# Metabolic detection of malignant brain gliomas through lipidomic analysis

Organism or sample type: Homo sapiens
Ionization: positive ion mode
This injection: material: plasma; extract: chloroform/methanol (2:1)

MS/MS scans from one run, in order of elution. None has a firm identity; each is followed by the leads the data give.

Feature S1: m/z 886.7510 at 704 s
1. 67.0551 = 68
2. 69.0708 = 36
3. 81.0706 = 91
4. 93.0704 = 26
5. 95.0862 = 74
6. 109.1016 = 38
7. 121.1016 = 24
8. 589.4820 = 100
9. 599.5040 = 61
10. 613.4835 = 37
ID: Best ion formula, uncertain: C55H100NO7+.
Annotated peaks: 67.0551 C5H7+; 69.0708 C5H9+; 81.0706 C6H9+; 93.0704 C7H9+; 95.0862 C7H11+; 109.1016 C8H13+; 121.1016 C9H13+; 589.4820 C37H65O5+; 599.5040 C39H67O4+; 613.4835 C39H65O5+

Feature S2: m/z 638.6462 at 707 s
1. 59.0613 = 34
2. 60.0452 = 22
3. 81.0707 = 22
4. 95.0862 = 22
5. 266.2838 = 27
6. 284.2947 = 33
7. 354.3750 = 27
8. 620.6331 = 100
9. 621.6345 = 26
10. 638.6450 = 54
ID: A weak lead: Cer 41:0;O2, C41H83NO3, [M+H]+. Estimated probability 0.61.
Annotated peaks: 60.0452 C2H6NO+; 81.0707 C6H9+; 95.0862 C7H11+; 266.2838 C18H36N+; 284.2947 C18H38NO+; 354.3750 C23H48NO+; 620.6331 C41H82NO2+; 638.6450 C41H84NO3+ (precursor)

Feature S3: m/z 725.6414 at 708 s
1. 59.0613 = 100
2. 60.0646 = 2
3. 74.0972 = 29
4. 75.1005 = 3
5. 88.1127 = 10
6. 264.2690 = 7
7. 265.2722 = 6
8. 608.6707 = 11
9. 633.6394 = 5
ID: By mass alone: 88.1127 C5H14N+, 74.0972 C4H12N+, 59.0613 C2H7N2+.

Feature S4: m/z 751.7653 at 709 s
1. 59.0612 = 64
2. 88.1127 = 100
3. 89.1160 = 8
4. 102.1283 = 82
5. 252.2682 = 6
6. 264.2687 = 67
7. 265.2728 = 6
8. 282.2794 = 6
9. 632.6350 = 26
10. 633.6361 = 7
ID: Ion C48H99N2O3+, likely [M+NH4]+ of C48H95NO3; structure open. A better scan would help confirm this. Estimated probability 0.73.
Annotated peaks: 59.0612 C2H7N2+; 88.1127 C5H14N+; 102.1283 C6H16N+; 252.2682 C17H34N+; 264.2687 C18H34N+; 282.2794 C18H36NO+

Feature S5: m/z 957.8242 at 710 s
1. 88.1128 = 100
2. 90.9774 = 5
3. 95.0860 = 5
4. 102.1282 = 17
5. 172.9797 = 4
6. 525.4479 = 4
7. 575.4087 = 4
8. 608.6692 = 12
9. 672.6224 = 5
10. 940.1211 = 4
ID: Best ion formula, uncertain: C59H109N2O7+. This ion alone may not settle the call. Estimated probability 0.69.
Annotated peaks: 88.1128 C5H14N+; 95.0860 C7H11+; 102.1282 C6H16N+; 608.6692 C41H86NO+

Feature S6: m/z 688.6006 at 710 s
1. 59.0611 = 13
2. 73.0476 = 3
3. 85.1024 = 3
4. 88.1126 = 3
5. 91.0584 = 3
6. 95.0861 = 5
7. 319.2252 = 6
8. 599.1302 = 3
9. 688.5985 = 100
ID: Best ion formula, uncertain: C42H83KNO3+. This ion alone may not settle the call.

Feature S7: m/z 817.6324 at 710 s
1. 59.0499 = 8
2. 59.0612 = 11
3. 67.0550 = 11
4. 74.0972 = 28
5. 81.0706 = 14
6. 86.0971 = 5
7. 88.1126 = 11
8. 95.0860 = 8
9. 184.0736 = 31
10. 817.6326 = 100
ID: By mass alone: 95.0860 C7H11+, 88.1126 C5H14N+, 86.0971 C5H12N+, 81.0706 C6H9+, 74.0972 C4H12N+, 67.0550 C5H7+, 59.0612 C2H7N2+, 59.0499 C3H7O+.

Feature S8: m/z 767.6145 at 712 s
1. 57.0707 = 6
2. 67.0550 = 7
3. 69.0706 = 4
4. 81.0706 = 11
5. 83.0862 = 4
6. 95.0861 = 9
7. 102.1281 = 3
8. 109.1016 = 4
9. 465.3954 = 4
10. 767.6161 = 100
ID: Ion C47H84NaO6+, likely [M+Na]+ of C47H84O6; structure open. Likely class: Glycerolipids. Estimated probability 0.90.
Annotated peaks: 57.0707 C4H9+; 67.0550 C5H7+; 69.0706 C5H9+; 81.0706 C6H9+; 83.0862 C6H11+; 95.0861 C7H11+; 109.1016 C8H13+; 767.6161 C47H84NaO6+ (precursor)

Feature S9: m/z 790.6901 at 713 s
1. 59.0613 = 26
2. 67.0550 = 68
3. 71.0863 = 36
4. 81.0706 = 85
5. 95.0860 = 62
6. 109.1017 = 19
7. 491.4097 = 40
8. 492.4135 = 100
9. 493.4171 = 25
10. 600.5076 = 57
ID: By mass alone: 109.1017 C8H13+, 95.0860 C7H11+, 81.0706 C6H9+, 71.0863 C5H11+, 67.0550 C5H7+, 59.0613 C2H7N2+.

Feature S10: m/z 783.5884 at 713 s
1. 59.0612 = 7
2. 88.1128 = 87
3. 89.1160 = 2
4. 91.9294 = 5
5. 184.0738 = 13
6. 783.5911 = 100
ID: Composition C47H84KO6+; not identified further. This ion alone may not settle the call.

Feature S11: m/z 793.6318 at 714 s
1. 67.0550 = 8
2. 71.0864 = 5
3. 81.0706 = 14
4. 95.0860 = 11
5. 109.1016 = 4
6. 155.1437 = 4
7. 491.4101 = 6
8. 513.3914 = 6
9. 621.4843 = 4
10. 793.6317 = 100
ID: Ion C49H86NaO6+, likely [M+Na]+ of C49H86O6; structure open. Estimated probability 0.85.
Annotated peaks: 67.0550 C5H7+; 71.0864 C5H11+; 81.0706 C6H9+; 95.0860 C7H11+; 109.1016 C8H13+; 155.1437 C10H19O+; 513.3914 C31H54NaO4+; 621.4843 C39H66NaO4+; 793.6317 C49H86NaO6+ (precursor)

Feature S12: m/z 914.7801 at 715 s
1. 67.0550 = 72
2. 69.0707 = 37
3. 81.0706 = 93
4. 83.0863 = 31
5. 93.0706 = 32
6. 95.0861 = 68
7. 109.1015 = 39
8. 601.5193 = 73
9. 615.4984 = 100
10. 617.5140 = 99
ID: Best ion formula, uncertain: C57H104NO7+.
Annotated peaks: 67.0550 C5H7+; 69.0707 C5H9+; 81.0706 C6H9+; 83.0863 C6H11+; 93.0706 C7H9+; 95.0861 C7H11+; 109.1015 C8H13+; 601.5193 C39H69O4+; 615.4984 C39H67O5+; 617.5140 C39H69O5+

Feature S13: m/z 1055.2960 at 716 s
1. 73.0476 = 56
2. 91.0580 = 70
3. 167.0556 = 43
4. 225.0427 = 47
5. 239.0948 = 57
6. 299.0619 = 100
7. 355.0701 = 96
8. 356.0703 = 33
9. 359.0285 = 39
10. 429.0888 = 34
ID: Reads as siloxane background ion. Estimated probability 0.95.

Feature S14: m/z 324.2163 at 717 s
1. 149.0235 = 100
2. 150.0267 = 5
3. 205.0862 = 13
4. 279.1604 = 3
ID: [M+NH4]+ of C18H26O4; a weak lead is 2-O-(3-methylbutyl) 1-O-pentyl benzene-1,2-dicarboxylate, CCCCCOC(=O)c1ccccc1C(=O)OCCC(C)C or something close to it. Likely class: Benzene and substituted derivatives. Estimated probability 0.51.
Annotated peaks: 149.0235 C8H5O3+

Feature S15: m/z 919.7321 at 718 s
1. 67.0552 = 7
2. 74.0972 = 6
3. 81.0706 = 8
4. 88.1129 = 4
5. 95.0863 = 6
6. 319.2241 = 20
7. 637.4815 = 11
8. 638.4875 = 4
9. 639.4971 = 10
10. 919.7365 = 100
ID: Best ion formula, uncertain: C57H100NaO7+. Estimated probability 0.76.
Annotated peaks: 67.0552 C5H7+; 81.0706 C6H9+; 95.0863 C7H11+; 319.2241 C18H32NaO3+; 919.7365 C57H100NaO7+ (precursor)

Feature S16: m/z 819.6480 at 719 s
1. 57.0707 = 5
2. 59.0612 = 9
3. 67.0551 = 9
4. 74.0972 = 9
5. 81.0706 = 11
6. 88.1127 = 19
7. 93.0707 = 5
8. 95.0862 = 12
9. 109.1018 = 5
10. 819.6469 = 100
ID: Composition C51H88NaO6+; not identified further. Likely class: Glycerolipids. This ion alone may not settle the call. Estimated probability 0.94.
Annotated peaks: 57.0707 C4H9+; 67.0551 C5H7+; 81.0706 C6H9+; 93.0707 C7H9+; 95.0862 C7H11+; 109.1018 C8H13+; 819.6469 C51H88NaO6+ (precursor)

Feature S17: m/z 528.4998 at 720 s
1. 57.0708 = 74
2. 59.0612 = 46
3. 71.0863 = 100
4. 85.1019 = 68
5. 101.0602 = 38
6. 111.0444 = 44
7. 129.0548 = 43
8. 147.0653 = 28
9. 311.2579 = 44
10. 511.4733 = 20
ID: Ion C32H66NO4+, likely [M+NH4]+ of C32H62O4; structure open. Likely class: Fatty Acyls. Estimated probability 0.89.
Annotated peaks: 57.0708 C4H9+; 71.0863 C5H11+; 85.1019 C6H13+; 101.0602 C5H9O2+; 111.0444 C6H7O2+; 129.0548 C6H9O3+; 147.0653 C6H11O4+; 511.4733 C32H63O4+
Ranked candidates for C32H62O4 [M+NH4]+: bis(11-methyldodecyl) hexanedioate, CC(C)CCCCCCCCCCOC(=O)CCCCC(=O)OCCCCCCCCCCC(C)C: 16%; ditridecyl hexanedioate, CCCCCCCCCCCCCOC(=O)CCCCC(=O)OCCCCCCCCCCCCC: 12%; other: 72%

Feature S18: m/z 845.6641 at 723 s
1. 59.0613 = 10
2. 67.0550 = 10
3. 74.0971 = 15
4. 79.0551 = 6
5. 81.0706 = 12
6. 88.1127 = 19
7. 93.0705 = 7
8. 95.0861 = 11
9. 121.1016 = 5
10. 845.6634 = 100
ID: Composition C53H90NaO6+; not identified further. Likely class: Glycerolipids. This ion alone may not settle the call. Estimated probability 0.97.
Annotated peaks: 67.0550 C5H7+; 79.0551 C6H7+; 81.0706 C6H9+; 93.0705 C7H9+; 95.0861 C7H11+; 121.1016 C9H13+; 845.6634 C53H90NaO6+ (precursor)

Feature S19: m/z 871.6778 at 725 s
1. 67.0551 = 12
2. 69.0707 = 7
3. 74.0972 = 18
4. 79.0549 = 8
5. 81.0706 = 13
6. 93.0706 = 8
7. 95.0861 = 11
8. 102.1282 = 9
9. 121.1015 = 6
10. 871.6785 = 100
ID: Composition C55H92NaO6+; not identified further. Likely class: Glycerolipids. This ion alone may not settle the call. Estimated probability 0.98.
Annotated peaks: 67.0551 C5H7+; 69.0707 C5H9+; 79.0549 C6H7+; 81.0706 C6H9+; 93.0706 C7H9+; 95.0861 C7H11+; 121.1015 C9H13+; 871.6785 C55H92NaO6+ (precursor)

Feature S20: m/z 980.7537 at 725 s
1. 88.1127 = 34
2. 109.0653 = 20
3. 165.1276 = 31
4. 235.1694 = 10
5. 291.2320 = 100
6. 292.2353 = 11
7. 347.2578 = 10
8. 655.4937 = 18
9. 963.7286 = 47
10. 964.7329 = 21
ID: Best ion formula, uncertain: C60H102NO9+. Estimated probability 0.86.
Annotated peaks: 109.0653 C7H9O+; 165.1276 C11H17O+; 235.1694 C15H23O2+; 291.2320 C19H31O2+; 347.2578 C22H35O3+; 655.4937 C41H67O6+; 963.7286 C60H99O9+

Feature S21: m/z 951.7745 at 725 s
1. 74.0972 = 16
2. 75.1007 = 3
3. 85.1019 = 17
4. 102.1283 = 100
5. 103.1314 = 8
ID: Best ion formula, uncertain: C59H103N2O7+. This ion alone may not settle the call. Estimated probability 0.52.
Annotated peaks: 74.0972 C4H12N+; 85.1019 C6H13+; 102.1283 C6H16N+

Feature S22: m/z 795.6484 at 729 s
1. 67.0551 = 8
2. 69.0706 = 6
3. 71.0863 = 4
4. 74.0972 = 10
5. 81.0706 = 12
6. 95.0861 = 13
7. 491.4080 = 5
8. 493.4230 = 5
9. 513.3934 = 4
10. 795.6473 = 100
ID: Best ion formula, uncertain: C49H88NaO6+.
Annotated peaks: 67.0551 C5H7+; 69.0706 C5H9+; 71.0863 C5H11+; 81.0706 C6H9+; 95.0861 C7H11+; 491.4080 C29H56NaO4+; 493.4230 C29H58NaO4+; 795.6473 C49H88NaO6+ (precursor)

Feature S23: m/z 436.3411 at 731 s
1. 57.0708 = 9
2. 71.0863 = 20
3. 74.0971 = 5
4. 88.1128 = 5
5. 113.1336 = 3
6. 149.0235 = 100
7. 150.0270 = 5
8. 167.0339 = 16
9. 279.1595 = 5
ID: Ion C26H46NO4+, likely [M+NH4]+ of C26H42O4; structure open. Likely class: Benzene and substituted derivatives. Estimated probability 0.92.
Annotated peaks: 57.0708 C4H9+; 71.0863 C5H11+; 149.0235 C8H5O3+; 167.0339 C8H7O4+; 279.1595 C16H23O4+
Ranked candidates for C26H42O4 [M+NH4]+: Dinonyl phthalate, CCCCCCCCCOC(=O)c1ccccc1C(=O)OCCCCCCCCC: 11%; Octyl decyl phthalate, CCCCCCCCCCOC(=O)c1ccccc1C(=O)OCCCCCCCC: 5%; 1-O-heptyl 2-O-undecyl benzene-1,2-dicarboxylate, CCCCCCCCCCCOC(=O)c1ccccc1C(=O)OCCCCCCC: 4%; bis(2-ethylheptyl) benzene-1,2-dicarboxylate, CCCCCC(CC)COC(=O)c1ccccc1C(=O)OCC(CC)CCCCC: 3%; other: 77%

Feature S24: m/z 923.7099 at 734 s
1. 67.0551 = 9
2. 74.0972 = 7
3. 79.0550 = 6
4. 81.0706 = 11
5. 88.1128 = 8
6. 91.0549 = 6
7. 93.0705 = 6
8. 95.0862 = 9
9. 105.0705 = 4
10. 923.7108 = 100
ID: Best ion formula, uncertain: C59H96NaO6+.
Annotated peaks: 67.0551 C5H7+; 79.0550 C6H7+; 81.0706 C6H9+; 91.0549 C7H7+; 93.0705 C7H9+; 95.0862 C7H11+; 105.0705 C8H9+; 923.7108 C59H96NaO6+ (precursor)

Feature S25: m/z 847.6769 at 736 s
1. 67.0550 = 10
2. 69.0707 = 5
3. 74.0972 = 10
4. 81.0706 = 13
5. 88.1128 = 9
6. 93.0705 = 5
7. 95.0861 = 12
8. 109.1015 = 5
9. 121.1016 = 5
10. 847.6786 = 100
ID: Best ion formula, uncertain: C53H92NaO6+.
Annotated peaks: 67.0550 C5H7+; 69.0707 C5H9+; 81.0706 C6H9+; 93.0705 C7H9+; 95.0861 C7H11+; 109.1015 C8H13+; 121.1016 C9H13+; 847.6786 C53H92NaO6+ (precursor)

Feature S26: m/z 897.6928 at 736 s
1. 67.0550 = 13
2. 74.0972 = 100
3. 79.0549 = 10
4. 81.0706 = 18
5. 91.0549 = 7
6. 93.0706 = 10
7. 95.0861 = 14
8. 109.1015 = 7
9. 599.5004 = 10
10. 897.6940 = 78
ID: Best ion formula, uncertain: C57H94NaO6+.

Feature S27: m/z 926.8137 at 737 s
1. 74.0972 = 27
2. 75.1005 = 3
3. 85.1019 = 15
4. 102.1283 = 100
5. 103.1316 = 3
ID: Best ion formula, uncertain: C59H108NO6+. Likely class: Glycerolipids. A better scan would help confirm this. Estimated probability 0.85.
Annotated peaks: 85.1019 C6H13+

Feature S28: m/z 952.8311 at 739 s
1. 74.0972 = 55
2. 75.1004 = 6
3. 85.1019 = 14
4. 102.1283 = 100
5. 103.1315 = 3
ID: Best ion formula, uncertain: C61H110NO6+. Estimated probability 0.69.
Annotated peaks: 85.1019 C6H13+

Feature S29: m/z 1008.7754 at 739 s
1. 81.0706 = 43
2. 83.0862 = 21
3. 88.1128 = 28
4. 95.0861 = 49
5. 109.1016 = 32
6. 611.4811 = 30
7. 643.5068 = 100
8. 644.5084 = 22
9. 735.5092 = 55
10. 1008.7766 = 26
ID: By mass alone: 109.1016 C8H13+, 95.0861 C7H11+, 88.1128 C5H14N+, 83.0862 C6H11+, 81.0706 C6H9+.

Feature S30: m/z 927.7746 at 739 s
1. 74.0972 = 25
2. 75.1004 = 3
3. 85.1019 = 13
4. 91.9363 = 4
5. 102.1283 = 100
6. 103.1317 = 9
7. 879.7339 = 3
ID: Best ion formula, uncertain: C57H103N2O7+. This ion alone may not settle the call. Estimated probability 0.75.
Annotated peaks: 74.0972 C4H12N+; 85.1019 C6H13+; 102.1283 C6H16N+

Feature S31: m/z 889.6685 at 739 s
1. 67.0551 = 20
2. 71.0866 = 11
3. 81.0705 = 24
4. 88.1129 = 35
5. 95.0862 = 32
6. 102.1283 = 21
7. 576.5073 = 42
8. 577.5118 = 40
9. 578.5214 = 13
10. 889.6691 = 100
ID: Best ion formula, uncertain: C55H94KO6+.
Annotated peaks: 67.0551 C5H7+; 71.0866 C5H11+; 81.0705 C6H9+; 95.0862 C7H11+; 576.5073 C39H69K+•; 577.5118 C39H70K+; 578.5214 C39H71K+•; 889.6691 C55H94KO6+ (precursor)

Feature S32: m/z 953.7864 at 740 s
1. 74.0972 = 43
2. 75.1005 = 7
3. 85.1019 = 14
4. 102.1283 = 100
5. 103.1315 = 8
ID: By mass alone: 102.1283 C6H16N+, 85.1019 C6H13+, 74.0972 C4H12N+.

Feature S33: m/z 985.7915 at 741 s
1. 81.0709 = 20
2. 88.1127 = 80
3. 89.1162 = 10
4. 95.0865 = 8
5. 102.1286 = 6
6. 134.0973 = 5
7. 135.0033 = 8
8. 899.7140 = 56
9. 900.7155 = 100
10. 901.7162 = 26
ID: Best ion formula, uncertain: C63H105N2O6+. This ion alone may not settle the call. Estimated probability 0.70.
Annotated peaks: 81.0709 C6H9+; 88.1127 C5H14N+; 95.0865 C7H11+; 102.1286 C6H16N+; 134.0973 C9H12N+; 135.0033 C2H3N2O5+; 899.7140 C59H95O6+; 900.7155 C58H94NO6+

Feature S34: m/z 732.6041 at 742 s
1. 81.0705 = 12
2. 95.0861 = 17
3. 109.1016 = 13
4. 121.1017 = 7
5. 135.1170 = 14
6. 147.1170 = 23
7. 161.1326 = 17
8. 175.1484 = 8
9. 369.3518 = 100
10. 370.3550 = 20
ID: By mass alone: 161.1326 C12H17+, 147.1170 C11H15+, 135.1170 C10H15+, 121.1017 C9H13+, 109.1016 C8H13+, 95.0861 C7H11+, 81.0705 C6H9+.
